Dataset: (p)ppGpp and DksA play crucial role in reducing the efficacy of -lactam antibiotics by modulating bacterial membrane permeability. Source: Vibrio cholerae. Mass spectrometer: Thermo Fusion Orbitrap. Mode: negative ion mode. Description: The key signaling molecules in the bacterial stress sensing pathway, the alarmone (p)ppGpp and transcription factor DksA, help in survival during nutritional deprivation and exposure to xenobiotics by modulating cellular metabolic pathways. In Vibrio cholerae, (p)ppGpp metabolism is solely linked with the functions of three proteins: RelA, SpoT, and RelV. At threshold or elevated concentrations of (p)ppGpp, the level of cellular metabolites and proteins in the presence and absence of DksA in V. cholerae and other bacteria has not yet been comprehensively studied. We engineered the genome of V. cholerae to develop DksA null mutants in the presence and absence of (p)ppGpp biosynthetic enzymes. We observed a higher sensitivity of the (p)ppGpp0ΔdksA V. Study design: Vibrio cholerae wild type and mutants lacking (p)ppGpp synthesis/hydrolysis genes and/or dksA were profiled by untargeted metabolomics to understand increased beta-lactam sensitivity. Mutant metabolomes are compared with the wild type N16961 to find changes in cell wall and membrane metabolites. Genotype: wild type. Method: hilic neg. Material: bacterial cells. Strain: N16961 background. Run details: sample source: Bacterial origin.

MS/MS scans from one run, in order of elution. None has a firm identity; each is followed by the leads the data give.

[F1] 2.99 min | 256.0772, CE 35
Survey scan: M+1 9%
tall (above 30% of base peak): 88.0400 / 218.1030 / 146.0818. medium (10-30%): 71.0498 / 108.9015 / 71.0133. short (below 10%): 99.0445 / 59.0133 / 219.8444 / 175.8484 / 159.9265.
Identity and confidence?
[M+Cl]- of C9H17NO5, probably pantothenic acid, CC(C)(CO)C(O)C(=O)NCCC(=O)O. Class: Organooxygen compounds. What was isolated is the M+2 isotope of that ion.

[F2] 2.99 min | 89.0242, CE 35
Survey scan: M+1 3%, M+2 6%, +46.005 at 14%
tall (above 30% of base peak): 89.0240 [C3H5O3- precursor] / 59.0133 [C2H3O2- (loss of CH2O)]. medium (10-30%): 72.1025 / 73.0512.
What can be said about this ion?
C3H5O3-; most likely C3H6O3 as [M-H]-. No structure assigned. A better scan would help confirm this.
Candidates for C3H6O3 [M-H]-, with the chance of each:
3-hydroxypropionic acid, O=C(O)CCO (23%)
2-methyloxirane-2,3-diol, CC1(O)OC1O (10%)
Methoxyacetic acid, COCC(=O)O (9%)
not listed (58%)

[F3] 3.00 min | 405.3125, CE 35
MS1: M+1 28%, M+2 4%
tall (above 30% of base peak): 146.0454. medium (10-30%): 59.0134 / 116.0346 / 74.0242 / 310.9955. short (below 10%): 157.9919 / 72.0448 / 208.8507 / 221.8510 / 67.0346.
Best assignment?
No confident match or formula.

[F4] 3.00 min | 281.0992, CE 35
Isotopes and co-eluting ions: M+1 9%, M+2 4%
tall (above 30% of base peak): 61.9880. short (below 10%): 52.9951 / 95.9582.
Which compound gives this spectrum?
Ion formula probably C9H17N2O8-.

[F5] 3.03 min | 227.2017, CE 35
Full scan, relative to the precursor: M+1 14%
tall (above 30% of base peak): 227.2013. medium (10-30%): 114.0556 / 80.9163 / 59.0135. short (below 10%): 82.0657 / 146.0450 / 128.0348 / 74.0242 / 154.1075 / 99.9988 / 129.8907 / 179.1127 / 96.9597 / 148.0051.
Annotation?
Ion formula probably C14H27O2-.

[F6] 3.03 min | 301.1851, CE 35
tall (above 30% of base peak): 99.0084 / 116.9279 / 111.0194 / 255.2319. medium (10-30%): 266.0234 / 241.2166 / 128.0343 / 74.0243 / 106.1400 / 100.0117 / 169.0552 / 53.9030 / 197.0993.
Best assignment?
Ion formula probably C15H26NO5-. What was isolated is the M+1 isotope of that ion.

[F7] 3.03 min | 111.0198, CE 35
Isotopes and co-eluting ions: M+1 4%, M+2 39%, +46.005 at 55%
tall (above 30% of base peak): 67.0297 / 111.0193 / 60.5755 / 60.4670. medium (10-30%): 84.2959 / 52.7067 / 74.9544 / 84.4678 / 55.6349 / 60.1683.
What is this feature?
Ion formula C4H3N2O2-; adduct and structure open. A better scan would help confirm this. Much of the strong signal is not assigned to this ion.

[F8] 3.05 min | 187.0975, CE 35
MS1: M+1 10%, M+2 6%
tall (above 30% of base peak): 125.0968 [C8H13O- (loss of CH2O3)] / 58.0295. medium (10-30%): 187.0972 [C9H15O4- precursor] / 125.0717 / 127.0509 / 145.0613 / 97.0653 [C6H9O- (loss of C3H6O3)]. short (below 10%): 57.0342 [C3H5O-] / 123.0812 [C8H11O- (loss of CH2O2 + H2O)] / 128.0346 / 169.0613 / 91.0983 / 89.0238 / 84.0449 / 59.0132 / 89.8798 / 112.9075.
What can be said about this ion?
[M-H]- of C9H16O4; best candidate, uncertain: Azelaic acid, O=C(O)CCCCCCCC(=O)O.
Candidates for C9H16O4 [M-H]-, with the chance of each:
Azelaic acid, O=C(O)CCCCCCCC(=O)O (58%)
3-ethylheptanedioic acid, CCC(CCCC(=O)O)CC(=O)O (11%)
not listed (31%)

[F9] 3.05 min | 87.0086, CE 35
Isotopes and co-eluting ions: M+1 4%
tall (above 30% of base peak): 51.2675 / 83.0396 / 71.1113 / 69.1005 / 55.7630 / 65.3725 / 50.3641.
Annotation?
Ion formula probably C3H3O3-. This ion alone may not settle the call. Much of the strong signal is not assigned to this ion.

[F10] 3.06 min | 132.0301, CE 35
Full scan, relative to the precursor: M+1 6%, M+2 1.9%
tall (above 30% of base peak): 70.0293 [C3H4NO- (loss of CH2O3)]. medium (10-30%): 98.1327 / 90.1089 / 113.0237.
Best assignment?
Ion formula probably C4H6NO4-.

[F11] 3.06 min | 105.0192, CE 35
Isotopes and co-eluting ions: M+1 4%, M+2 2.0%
tall (above 30% of base peak): 59.0135 [C2H3O2- (loss of CH2O2)]. medium (10-30%): 105.0187 [C3H5O4- precursor]. short (below 10%): 75.0082 [C2H3O3- (loss of CH2O)] / 70.8867.
Best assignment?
Ion formula probably C3H5O4-.

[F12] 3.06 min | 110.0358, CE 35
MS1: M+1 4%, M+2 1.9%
tall (above 30% of base peak): 67.0298 [C3H3N2- (loss of HNCO)] / 110.0355 [C4H4N3O- precursor]. short (below 10%): 61.8752 / 98.1801 / 70.9188 / 66.8542 / 101.6282 / 56.6415 / 51.2852 / 63.7741 / 105.7088.
Best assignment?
C4H4N3O-; most likely C4H5N3O as [M-H]-. No structure assigned. A better scan would help confirm this.

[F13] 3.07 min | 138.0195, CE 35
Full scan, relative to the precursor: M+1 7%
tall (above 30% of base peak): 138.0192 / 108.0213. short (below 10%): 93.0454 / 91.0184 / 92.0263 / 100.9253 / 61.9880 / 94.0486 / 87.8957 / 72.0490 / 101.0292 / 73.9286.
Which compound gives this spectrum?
C6H4NO3-; most likely C6H5NO3 as [M-H]-. No structure assigned.

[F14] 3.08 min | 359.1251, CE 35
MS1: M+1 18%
tall (above 30% of base peak): 315.1348 [C17H19N2O4- (loss of CO2)] / 243.1130 [C14H15N2O2-] / 208.9851. medium (10-30%): 146.0605 [C9H8NO-] / 110.8986 / 124.0763 [C7H10NO-] / 271.1448 [C16H19N2O2- (loss of C2O4)] / 150.0916 [C9H12NO-] / 59.0134 [C2H3O2-] / 215.1181 [C13H15N2O-] / 287.1397 [C16H19N2O3- (loss of C2O3)] / 148.0764 [C9H10NO-] / 164.9949 / 135.9202 / 359.1239 [C18H19N2O6- precursor] / 151.0257 / 243.1505 / 61.9879. short (below 10%): 135.1601 / 238.0009 / 308.9197 / 102.9759 / 254.7511 / 187.1808 / 177.0718.
What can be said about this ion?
Ion formula probably C18H19N2O6-. A better scan would help confirm this.

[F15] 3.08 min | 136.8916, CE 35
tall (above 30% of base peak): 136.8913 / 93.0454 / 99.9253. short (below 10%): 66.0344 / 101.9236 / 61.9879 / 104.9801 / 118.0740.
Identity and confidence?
No annotation.

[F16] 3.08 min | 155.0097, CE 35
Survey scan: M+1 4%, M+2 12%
tall (above 30% of base peak): 59.0135 [C2H3O2- (loss of C3N2O2)] / 111.0195 [C4H3N2O2- (loss of CO2)].
Best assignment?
Ion formula probably C5H3N2O4-.
Candidates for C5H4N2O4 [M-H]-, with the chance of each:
Orotic acid, O=C(O)c1cc(O)nc(O)n1 (20%)
not listed (80%)
